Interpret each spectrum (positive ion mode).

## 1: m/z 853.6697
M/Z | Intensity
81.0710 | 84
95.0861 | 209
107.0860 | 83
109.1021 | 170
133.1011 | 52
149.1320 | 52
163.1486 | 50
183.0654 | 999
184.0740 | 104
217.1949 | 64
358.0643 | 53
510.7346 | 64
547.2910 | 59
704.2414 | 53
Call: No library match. Formula: undetermined. Small ions: 149.1320 C11H17+, 133.1011 C10H13+. Retention 1302 s.

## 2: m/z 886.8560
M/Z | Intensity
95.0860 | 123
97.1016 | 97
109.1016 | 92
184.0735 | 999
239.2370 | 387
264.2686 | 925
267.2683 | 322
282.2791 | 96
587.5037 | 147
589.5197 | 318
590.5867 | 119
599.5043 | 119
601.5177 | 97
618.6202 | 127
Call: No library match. Formula: undetermined. Small ions: 109.1016 C8H13+, 97.1016 C7H13+. Retention 1367 s.

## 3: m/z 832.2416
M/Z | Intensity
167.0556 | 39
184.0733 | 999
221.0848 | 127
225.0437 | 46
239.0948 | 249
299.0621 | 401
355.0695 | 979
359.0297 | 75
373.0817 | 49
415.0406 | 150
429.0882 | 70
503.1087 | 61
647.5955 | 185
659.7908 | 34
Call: Reads as siloxane background ion. (p = 0.95). Retention 1417 s.

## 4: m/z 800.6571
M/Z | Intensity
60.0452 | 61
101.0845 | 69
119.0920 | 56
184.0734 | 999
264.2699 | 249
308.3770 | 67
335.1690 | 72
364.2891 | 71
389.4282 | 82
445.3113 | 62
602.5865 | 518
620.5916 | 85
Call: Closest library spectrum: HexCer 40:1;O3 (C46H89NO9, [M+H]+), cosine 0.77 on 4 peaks; too weak to name it. Formula: undetermined. Retention 1402 s.

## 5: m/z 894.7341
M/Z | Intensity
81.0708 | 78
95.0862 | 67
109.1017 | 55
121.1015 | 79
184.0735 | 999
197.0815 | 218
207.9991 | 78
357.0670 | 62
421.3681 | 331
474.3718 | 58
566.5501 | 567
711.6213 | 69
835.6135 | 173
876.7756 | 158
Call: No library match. Formula: undetermined. Small ions: 121.1015 C9H13+. Retention 1299 s.

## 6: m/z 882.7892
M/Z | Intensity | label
81.0704 | 59 | C6H9+
95.0864 | 46 | C7H11+
109.1019 | 55 | C8H13+
121.1013 | 58 | C9H13+
173.1326 | 51 | C13H17+
184.0739 | 265 | 
313.2738 | 999 | C19H37O3+
341.3033 | 56 | 
535.4876 | 90 | C38H63O+
608.1629 | 51 | 
609.5192 | 364 | 
722.4421 | 51 | 
847.7441 | 84 | 
855.6467 | 61 | 
Call: Tentative composition C57H104NO5+. Retention 1352 s.

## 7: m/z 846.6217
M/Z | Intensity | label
95.0860 | 36 | 
184.0734 | 528 | 
237.2212 | 50 | C16H29O+
245.2271 | 36 | 
263.2372 | 63 | C18H31O+
339.2896 | 46 | C21H39O3+
547.4725 | 434 | C35H63O4+
549.4880 | 840 | C35H65O4+
573.4880 | 738 | C37H65O4+
575.5038 | 999 | C37H67O4+
577.5198 | 69 | C37H69O4+
601.5198 | 209 | C39H69O4+
603.5307 | 48 | 
661.6135 | 281 | C43H81O4+
Call: Ion C46H89NO10P+, likely [M+H]+ of C46H88NO10P; structure open. Class: Glycerophospholipids. (p = 0.81). Retention 1354 s.

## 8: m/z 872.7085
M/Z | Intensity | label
184.0734 | 999 | 
687.6290 | 130 | C45H83O4+
872.7114 | 101 | precursor
Call: Probably PC 42:1, C50H98NO8P, as [M+H]+. (p = 0.88). Retention 1389 s.

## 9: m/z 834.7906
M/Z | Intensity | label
184.0735 | 175 | 
239.2367 | 42 | C16H31O+
240.2686 | 90 | C16H34N+
265.2540 | 26 | 
266.2841 | 56 | C18H36N+
549.4883 | 101 | C35H65O4+
551.5038 | 734 | C35H67O4+
577.5193 | 999 | C37H69O4+
649.5192 | 24 | 
747.4905 | 23 | 
Call: Tentative composition C53H104NO5+. Retention 1425 s.

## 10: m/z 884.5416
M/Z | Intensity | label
154.1523 | 36 | 
184.0734 | 999 | 
186.0464 | 37 | 
216.1097 | 35 | 
262.2537 | 37 | 
264.2693 | 51 | 
308.0674 | 37 | 
339.2896 | 64 | C21H39O3+
367.3222 | 52 | 
385.2160 | 40 | C27H29O2+
420.4210 | 168 | 
537.4880 | 70 | C34H65O4+
699.5315 | 233 | 
722.2393 | 54 | 
Call: Tentative composition C50H79NO10P+. (p = 0.71). Retention 1365 s.

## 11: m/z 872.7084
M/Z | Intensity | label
184.0734 | 999 | 
687.6293 | 212 | C45H83O4+
872.7056 | 103 | precursor
Call: Probably PC 42:1, C50H98NO8P, as [M+H]+. (p = 0.88). Retention 1428 s.

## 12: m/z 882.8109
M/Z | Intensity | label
69.0707 | 170 | C5H9+
76.0764 | 102 | C3H10NO+
86.0970 | 366 | C5H12N+
87.0814 | 137 | 
104.1075 | 999 | C5H14NO+
184.0739 | 125 | 
269.2258 | 37 | 
287.2369 | 163 | C20H31O+
288.2416 | 113 | 
523.4734 | 139 | 
536.5062 | 29 | 
551.5035 | 35 | 
577.5199 | 34 | 
578.5198 | 82 | 
Call: Tentative composition C54H108NO7+. (p = 0.83). Retention 1371 s.

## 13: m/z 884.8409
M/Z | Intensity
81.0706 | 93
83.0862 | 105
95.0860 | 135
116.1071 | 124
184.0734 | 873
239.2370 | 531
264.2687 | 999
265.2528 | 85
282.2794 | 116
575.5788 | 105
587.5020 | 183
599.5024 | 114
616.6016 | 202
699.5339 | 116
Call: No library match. Formula: undetermined. Small ions: 116.1071 C6H14NO+. Retention 1346 s.

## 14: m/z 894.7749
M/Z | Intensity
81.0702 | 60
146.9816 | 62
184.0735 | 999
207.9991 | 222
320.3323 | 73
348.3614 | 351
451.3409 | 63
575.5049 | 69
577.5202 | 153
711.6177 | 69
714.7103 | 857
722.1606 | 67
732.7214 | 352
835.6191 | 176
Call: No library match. Formula: undetermined. Mass differences fit C6H10O5 to 732.7214, C6H12O6 to 714.7103. Small ions: 81.0702 C6H9+. Retention 1305 s.

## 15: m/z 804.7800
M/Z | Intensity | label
184.0735 | 150 | 
247.2421 | 27 | 
264.2688 | 999 | C18H34N+
308.2948 | 29 | 
530.5302 | 451 | C36H68NO+
548.5388 | 33 | 
689.6398 | 31 | 
786.7716 | 181 | 
Call: Tentatively CCCCCCCCCCCCCC=CC(O)C(COC(=O)CCCCCCCCCCCCCCC)NC(=O)CCCCCCCCCCCCCCCCC or a related isomer (C52H101NO4, [M+H]+). Class: Fatty Acyls. (p = 0.61). Retention 1340 s.
Candidates for C52H101NO4 [M+H]+, with the chance of each: CCCCCCCCCCCCCC=CC(O)C(COC(=O)CCCCCCCCCCCCCCC)NC(=O)CCCCCCCCCCCCCCCCC (0.61) | something else (0.39)

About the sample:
Sample origin: Mus musculus
MS platform: Q Exactive
Extract: chloroform lipid extract, 3x diluted
Material: whole brain
Genotype: wild type
Project: MetaboLights MTBLS378 - GNPS FDR-controlled metabolite annotation for high-resolution imaging mass spectrometry imaging MS (LC-MS assay)
Tags: GNPS Metabolomics MetaboLights
